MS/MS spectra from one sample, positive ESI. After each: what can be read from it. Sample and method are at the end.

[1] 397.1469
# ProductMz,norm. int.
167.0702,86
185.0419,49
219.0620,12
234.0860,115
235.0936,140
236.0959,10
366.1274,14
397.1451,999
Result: Tentatively Dihydrosyringin, COc1cc(CCCO)cc(OC)c1OC1OC(CO)C(O)C(O)C1O or a related isomer (C17H26O9, [M+Na]+). It comes off at 2.2 min.
Peak formulas, by exact mass: 397.1451 C17H26NaO9+ precursor; 366.1274 C16H23NaO8+•; 235.0936 C11H16NaO4+; 234.0860 C11H15NaO4+•; 219.0620 C10H12NaO4+; 185.0419 C6H10NaO5+; 167.0702 C9H11O3+
Ranked candidates for C17H26O9 [M+Na]+: Dihydrosyringin, COc1cc(CCCO)cc(OC)c1OC1OC(CO)C(O)C(O)C1O (0.41); not listed (0.59)

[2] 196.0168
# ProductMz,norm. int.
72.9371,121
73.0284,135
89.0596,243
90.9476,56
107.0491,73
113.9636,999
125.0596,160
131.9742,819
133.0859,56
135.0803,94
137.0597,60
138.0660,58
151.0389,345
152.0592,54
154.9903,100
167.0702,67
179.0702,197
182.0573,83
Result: Likely iron adduct ion: FeC6H10N3O+. It comes off at 2.2 min.

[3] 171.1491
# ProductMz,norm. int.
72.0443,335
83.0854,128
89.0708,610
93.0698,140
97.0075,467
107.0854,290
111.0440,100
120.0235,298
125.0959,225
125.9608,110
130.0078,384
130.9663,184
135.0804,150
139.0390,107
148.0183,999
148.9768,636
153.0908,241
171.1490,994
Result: Best ion formula, uncertain: C9H19N2O+. A better scan would help confirm this. Some main peaks are unassigned, so the spectrum may be mixed. It comes off at 2.2 min.

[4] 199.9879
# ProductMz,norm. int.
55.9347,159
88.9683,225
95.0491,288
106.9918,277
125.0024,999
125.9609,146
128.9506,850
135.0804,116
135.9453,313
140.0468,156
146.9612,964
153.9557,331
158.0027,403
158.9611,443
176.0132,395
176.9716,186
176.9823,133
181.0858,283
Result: Likely iron adduct ion: FeC5H8N2O3+. It comes off at 2.2 min.

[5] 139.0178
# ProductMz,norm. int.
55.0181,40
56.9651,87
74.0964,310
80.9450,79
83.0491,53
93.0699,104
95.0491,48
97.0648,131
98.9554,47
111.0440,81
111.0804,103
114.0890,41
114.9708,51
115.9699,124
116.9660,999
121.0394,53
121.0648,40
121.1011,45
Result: Unassigned. It comes off at 2.2 min.

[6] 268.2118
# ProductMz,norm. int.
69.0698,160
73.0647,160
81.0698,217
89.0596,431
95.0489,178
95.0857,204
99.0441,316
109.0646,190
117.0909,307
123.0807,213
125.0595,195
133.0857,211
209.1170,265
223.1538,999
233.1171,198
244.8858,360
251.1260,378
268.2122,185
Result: Best ion formula, uncertain: C12H30NO5+. A better scan would help confirm this. It comes off at 2.3 min.
Peak formulas, by exact mass: 268.2122 C12H30NO5+ precursor; 223.1538 C10H23O5+ (loss of C2H7N); 133.0857 C6H13O3+; 125.0595 C7H9O2+; 123.0807 C8H11O+; 117.0909 C6H13O2+; 109.0646 C7H9O+; 99.0441 C5H7O2+; 95.0857 C7H11+; 95.0489 C6H7O+; 89.0596 C4H9O2+; 81.0698 C6H9+; 73.0647 C4H9O+; 69.0698 C5H9+

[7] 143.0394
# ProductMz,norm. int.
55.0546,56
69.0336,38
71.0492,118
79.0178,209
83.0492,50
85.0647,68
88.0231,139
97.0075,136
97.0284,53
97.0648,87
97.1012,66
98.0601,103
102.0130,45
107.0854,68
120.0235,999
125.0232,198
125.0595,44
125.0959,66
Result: Low-mass fragments fit 98.0601 C5H8NO+, 97.0648 C6H9O+, 83.0492 C5H7O+, 71.0492 C4H7O+, 55.0546 C4H7+. It comes off at 2.3 min.

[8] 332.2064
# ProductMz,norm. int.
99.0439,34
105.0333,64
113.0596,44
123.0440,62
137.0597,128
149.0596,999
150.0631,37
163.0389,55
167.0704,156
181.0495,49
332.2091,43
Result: Best ion formula, uncertain: C16H30NO6+. A better scan would help confirm this. It comes off at 2.3 min.
Peak formulas, by exact mass: 332.2091 C16H30NO6+ precursor; 181.0495 C9H9O4+; 167.0704 C9H11O3+; 163.0389 C9H7O3+; 149.0596 C9H9O2+; 137.0597 C8H9O2+; 123.0440 C7H7O2+; 113.0596 C6H9O2+; 105.0333 C7H5O+

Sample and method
Source given for the study: built environment
Mass spectrometer: Q Exactive
Study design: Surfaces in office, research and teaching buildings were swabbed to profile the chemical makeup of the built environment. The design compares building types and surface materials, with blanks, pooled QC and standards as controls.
This injection: surface location: floor_by_exit; method: C18 positive ESI Q Exactive Plus; setting: teaching building; extract: 50% ethanol; material: linoleum surface swab
Project: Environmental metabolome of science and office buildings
Tags: built environment
